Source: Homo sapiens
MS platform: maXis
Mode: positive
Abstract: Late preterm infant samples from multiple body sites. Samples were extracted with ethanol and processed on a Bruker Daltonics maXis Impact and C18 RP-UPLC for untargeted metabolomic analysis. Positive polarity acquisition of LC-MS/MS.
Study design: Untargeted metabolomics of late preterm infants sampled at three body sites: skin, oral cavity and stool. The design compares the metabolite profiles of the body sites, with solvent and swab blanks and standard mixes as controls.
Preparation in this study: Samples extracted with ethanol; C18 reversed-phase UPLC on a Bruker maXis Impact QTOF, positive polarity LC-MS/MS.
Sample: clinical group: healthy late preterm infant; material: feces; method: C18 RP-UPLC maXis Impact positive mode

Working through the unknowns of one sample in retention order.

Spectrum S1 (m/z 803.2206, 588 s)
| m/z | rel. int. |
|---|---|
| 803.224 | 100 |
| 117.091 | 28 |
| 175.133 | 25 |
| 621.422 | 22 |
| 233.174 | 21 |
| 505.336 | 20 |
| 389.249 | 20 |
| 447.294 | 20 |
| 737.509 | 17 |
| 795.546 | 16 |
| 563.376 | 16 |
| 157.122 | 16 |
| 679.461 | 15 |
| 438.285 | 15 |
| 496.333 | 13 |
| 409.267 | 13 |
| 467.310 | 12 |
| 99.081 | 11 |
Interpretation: Low-mass fragments fit 99.081 C6H11O+.

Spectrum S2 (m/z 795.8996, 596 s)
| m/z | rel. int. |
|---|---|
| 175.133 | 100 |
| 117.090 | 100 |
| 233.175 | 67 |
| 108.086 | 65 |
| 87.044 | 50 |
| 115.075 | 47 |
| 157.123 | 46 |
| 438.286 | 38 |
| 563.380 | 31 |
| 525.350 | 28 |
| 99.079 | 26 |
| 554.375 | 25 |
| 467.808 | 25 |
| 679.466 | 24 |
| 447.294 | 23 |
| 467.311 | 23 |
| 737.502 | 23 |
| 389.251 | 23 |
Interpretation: Low-mass fragments fit 87.044 C4H7O2+.

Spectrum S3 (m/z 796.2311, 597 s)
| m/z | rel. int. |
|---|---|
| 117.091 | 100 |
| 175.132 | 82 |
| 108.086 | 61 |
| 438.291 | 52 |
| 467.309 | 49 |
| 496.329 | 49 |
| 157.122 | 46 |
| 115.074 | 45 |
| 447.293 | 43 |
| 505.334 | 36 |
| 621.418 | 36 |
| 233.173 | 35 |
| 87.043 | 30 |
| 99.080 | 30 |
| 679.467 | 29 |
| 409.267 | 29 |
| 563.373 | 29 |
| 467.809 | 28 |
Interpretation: Low-mass fragments fit 87.043 C4H7O2+.

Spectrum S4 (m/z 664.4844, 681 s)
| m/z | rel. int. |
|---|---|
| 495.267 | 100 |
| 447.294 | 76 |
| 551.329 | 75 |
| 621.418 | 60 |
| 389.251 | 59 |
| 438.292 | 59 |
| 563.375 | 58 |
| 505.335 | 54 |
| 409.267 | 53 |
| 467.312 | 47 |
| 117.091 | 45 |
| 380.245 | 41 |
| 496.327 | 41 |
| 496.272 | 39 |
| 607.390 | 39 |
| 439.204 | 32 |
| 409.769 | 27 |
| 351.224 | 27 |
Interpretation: No annotation.
